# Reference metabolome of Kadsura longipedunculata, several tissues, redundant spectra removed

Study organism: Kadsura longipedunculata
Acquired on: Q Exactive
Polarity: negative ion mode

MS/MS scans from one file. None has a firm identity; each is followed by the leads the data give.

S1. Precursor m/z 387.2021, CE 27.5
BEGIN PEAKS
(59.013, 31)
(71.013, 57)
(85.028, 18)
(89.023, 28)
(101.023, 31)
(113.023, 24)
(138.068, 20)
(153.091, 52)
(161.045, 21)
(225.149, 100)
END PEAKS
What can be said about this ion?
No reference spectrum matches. Formula: undetermined. Precursor loses C6H10O5 to 225.149. By mass alone: 138.068 C6H8N3O-.

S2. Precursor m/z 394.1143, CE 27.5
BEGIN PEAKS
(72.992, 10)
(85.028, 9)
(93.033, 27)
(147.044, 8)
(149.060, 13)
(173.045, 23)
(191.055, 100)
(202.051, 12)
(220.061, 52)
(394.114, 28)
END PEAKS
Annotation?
Ion formula probably C18H20NO9-. Confidence 0.82.
Peak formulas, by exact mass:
  394.114 = C18H20NO9- (precursor)
  220.061 = C11H10NO4-
  202.051 = C11H8NO3-
  191.055 = C7H11O6-
  173.045 = C7H9O5-
  149.060 = C9H9O2-

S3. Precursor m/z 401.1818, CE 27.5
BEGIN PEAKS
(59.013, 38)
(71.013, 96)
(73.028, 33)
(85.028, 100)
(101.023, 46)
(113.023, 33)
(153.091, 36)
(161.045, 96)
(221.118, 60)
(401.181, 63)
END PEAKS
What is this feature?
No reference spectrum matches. Formula: undetermined. Precursor loses C6H12O6 to 221.118.

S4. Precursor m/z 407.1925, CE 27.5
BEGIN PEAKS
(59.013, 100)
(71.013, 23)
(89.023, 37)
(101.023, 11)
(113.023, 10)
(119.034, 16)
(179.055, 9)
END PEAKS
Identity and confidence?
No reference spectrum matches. Candidate ion formulas, none certain: C19H27N4O6- (95% of fragment height).

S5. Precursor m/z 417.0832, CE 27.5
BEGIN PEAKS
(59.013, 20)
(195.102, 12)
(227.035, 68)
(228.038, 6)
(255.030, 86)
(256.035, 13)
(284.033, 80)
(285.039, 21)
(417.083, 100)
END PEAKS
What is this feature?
[M-H]- of C20H18O10; probably Juglanin, O=c1c(OC2OC(CO)C(O)C2O)c(-c2ccc(O)cc2)oc2cc(O)cc(O)c12 or a near isomer. Class: Flavonoids. Confidence 0.85.
Possible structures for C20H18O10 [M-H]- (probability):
  20% Juglanin, O=c1c(OC2OC(CO)C(O)C2O)c(-c2ccc(O)cc2)oc2cc(O)cc(O)c12
  14% Kaempferol-3-O-arabinoside, O=c1c(OC2OCC(O)C(O)C2O)c(-c2ccc(O)cc2)oc2cc(O)cc(O)c12
  66% something else
Peak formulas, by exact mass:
  417.083 = C20H17O10- (precursor)
  285.039 = C15H9O6-
  284.033 = C15H8O6-•
  227.035 = C13H7O4-

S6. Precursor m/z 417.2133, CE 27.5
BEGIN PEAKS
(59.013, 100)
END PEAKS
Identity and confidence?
Ion formula probably C20H33O9-.

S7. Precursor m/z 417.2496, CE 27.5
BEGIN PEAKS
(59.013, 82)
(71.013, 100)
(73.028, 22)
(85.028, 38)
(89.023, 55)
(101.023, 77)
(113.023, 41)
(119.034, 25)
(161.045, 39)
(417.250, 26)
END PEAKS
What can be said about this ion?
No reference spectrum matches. Candidate ion formulas, none certain: C22H33N4O4- (94% of fragment height).

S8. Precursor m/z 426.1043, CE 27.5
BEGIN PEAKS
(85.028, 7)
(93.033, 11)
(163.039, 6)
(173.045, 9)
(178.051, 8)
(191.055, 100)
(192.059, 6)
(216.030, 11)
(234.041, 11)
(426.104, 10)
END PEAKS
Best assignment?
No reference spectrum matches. Formula: undetermined.

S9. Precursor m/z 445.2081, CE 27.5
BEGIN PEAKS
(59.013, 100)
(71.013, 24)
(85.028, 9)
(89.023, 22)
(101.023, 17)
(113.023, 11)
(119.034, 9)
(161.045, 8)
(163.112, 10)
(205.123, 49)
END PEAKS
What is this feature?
Ion formula probably C21H33O10-. The call may need more than this one scan.

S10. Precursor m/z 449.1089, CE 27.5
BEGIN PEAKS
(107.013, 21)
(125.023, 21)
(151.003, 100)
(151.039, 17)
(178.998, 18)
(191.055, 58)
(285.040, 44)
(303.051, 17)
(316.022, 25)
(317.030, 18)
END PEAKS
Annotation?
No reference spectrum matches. Formula: undetermined. Precursor loses C6H10O4 to 303.051.

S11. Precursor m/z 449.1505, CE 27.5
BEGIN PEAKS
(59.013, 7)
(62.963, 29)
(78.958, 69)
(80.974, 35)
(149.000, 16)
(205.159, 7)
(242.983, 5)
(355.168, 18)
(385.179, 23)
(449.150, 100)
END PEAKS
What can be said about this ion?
Ion C19H31O8P2-, likely [M-H]- of C19H32O8P2; structure open.

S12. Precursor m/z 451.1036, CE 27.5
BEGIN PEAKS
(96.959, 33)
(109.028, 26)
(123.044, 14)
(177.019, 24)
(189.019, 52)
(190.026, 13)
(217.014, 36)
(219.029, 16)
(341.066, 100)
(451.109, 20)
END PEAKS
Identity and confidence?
Ion C24H19O9-, likely [M-H]- of C24H20O9; structure open. Class: Flavonoids. Confidence 0.98.
Possible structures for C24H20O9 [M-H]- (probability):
  30% Cinchonain-Ib, O=C1CC(c2ccc(O)c(O)c2)c2c(cc(O)c3c2OC(c2ccc(O)c(O)c2)C(O)C3)O1
  21% cinchonain Id, O=C1CC(c2ccc(O)c(O)c2)c2c(O)cc3c(c2O1)CC(O)C(c1ccc(O)c(O)c1)O3
  5% O=C1CC(c2ccc(O)c(O)c2)c2c(cc3c(c2O)CC(O)C(c2ccc(O)c(O)c2)O3)O1
  44% something else
Peak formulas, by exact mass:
  341.066 = C18H13O7-
  219.029 = C11H7O5-
  177.019 = C9H5O4-

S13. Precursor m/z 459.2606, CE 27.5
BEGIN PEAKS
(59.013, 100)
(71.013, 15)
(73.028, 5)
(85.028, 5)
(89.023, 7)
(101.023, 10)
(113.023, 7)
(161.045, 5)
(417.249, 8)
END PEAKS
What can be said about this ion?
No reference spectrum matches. Candidate ion formulas, none certain: C24H35N4O5- (98% of fragment height).

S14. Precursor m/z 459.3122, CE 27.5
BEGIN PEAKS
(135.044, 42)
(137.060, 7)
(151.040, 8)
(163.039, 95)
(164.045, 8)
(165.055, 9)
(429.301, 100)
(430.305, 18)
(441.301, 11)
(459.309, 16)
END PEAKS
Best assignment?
Ion formula probably C28H43O5-. Confidence 0.59.
Peak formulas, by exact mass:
  459.309 = C28H43O5- (precursor)
  441.301 = C28H41O4- (loss of H2O)
  429.301 = C27H41O4- (loss of CH2O)
  165.055 = C9H9O3-
  163.039 = C9H7O3-
  151.040 = C8H7O3-
  137.060 = C8H9O2-
  135.044 = C8H7O2-

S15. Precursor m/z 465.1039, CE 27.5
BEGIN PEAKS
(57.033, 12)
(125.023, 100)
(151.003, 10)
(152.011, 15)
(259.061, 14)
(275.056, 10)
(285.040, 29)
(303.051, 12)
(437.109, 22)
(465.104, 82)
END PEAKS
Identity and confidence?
The ion is C21H21O12-.

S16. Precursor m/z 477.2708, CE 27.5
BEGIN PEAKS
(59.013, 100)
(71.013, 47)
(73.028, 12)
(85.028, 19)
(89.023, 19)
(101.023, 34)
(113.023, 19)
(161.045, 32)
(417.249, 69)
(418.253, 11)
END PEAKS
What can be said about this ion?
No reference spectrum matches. Candidate ion formulas, none certain: C24H37N4O6- (90% of fragment height). Precursor loses C2H4O2 to 417.249.

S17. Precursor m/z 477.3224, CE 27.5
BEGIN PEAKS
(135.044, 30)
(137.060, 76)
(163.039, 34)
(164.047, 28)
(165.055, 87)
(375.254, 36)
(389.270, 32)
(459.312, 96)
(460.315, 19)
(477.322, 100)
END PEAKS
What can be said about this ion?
Ion formula probably C28H45O6-. Confidence 0.55.
Peak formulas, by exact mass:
  477.322 = C28H45O6- (precursor)
  459.312 = C28H43O5- (loss of H2O)
  389.270 = C24H37O4- (loss of C4H8O2)
  375.254 = C23H35O4-
  165.055 = C9H9O3-
  164.047 = C9H8O3-•
  163.039 = C9H7O3-
  137.060 = C8H9O2-
  135.044 = C8H7O2-

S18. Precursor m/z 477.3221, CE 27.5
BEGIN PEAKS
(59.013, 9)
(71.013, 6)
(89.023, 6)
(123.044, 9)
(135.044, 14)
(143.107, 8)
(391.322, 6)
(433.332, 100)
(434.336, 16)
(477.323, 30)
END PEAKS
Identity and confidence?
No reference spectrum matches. Formula: undetermined. Precursor loses CO2 to 433.332.

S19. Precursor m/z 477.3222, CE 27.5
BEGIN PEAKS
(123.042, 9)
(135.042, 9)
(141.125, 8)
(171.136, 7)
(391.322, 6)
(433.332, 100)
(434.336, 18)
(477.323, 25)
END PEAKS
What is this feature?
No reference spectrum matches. Candidate ion formulas, none certain: C28H45O6- (38% of fragment height). Precursor loses CO2 to 433.332.

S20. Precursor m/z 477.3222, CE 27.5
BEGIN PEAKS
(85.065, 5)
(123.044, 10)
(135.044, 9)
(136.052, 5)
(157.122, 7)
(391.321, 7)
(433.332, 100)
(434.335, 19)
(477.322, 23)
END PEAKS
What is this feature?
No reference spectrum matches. Candidate ion formulas, none certain: C29H41N4O2- (84% of fragment height). Precursor loses CO2 to 433.332.

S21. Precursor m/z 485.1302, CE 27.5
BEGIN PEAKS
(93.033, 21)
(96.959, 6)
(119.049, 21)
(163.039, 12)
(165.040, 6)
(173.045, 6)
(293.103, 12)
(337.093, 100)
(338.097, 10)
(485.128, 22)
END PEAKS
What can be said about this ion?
Likely metal adduct ion. Confidence 0.51.

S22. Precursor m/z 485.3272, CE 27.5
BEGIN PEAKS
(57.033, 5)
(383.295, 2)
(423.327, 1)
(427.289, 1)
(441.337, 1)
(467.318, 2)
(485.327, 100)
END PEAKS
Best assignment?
The ion is C30H45O5-.

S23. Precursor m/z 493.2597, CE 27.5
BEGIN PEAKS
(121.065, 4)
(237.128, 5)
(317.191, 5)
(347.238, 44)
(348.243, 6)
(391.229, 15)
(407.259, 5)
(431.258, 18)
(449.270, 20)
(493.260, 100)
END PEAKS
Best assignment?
Ion formula probably C30H37O6-. Confidence 0.80.
Peak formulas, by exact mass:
  493.260 = C30H37O6- (precursor)
  449.270 = C29H37O4- (loss of CO2)
  431.258 = C29H35O3- (loss of CH2O3)
  407.259 = C27H35O3- (loss of C3H2O3)
  391.229 = C26H31O3-
  347.238 = C25H31O-
  317.191 = C23H25O-
  237.128 = C17H17O-

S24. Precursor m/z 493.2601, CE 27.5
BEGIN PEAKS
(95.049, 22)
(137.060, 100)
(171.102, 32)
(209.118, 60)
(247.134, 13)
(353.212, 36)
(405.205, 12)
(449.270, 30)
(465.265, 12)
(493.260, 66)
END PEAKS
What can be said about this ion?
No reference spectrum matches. Formula: undetermined. Precursor loses CO to 465.265, CO2 to 449.270.

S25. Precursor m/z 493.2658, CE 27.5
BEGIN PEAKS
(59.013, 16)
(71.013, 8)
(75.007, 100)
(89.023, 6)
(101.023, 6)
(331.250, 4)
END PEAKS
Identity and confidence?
Ion formula probably C23H41O11-.

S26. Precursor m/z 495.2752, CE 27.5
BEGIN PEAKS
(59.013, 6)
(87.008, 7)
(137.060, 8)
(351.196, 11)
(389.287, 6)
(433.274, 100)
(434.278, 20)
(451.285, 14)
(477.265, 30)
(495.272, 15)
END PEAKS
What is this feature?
Ion C30H39O6-, likely [M-H]- of C30H40O6; structure open. Confidence 0.78.
Peak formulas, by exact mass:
  495.272 = C30H39O6- (precursor)
  477.265 = C30H37O5- (loss of H2O)
  451.285 = C29H39O4- (loss of CO2)
  433.274 = C29H37O3- (loss of CH2O3)
  351.196 = C23H27O3-
  137.060 = C8H9O2-

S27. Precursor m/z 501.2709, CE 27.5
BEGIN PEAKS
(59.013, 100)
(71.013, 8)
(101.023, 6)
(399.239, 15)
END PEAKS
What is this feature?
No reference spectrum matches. Candidate ion formulas, none certain: C26H37N4O6- (93% of fragment height).

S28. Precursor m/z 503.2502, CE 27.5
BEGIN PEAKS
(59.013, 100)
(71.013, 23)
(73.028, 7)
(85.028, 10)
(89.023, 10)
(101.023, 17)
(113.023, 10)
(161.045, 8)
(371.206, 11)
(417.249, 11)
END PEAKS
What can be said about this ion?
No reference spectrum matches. Candidate ion formulas, none certain: C25H35N4O7- (97% of fragment height).

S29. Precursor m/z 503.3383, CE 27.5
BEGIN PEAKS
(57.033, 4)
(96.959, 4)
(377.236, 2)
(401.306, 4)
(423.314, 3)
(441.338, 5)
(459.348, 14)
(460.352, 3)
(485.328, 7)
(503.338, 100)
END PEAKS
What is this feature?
Ion formula probably C30H47O6-. Confidence 0.81.
Peak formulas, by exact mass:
  503.338 = C30H47O6- (precursor)
  485.328 = C30H45O5- (loss of H2O)
  459.348 = C29H47O4- (loss of CO2)
  441.338 = C29H45O3- (loss of CH2O3)
  401.306 = C26H41O3-

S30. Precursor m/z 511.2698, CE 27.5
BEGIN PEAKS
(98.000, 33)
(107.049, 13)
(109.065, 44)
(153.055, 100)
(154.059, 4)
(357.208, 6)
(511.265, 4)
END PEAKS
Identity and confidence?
Ion formula probably C30H39O7-. Confidence 0.77.
Peak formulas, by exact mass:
  511.265 = C30H39O7- (precursor)
  357.208 = C22H29O4-
  153.055 = C8H9O3-
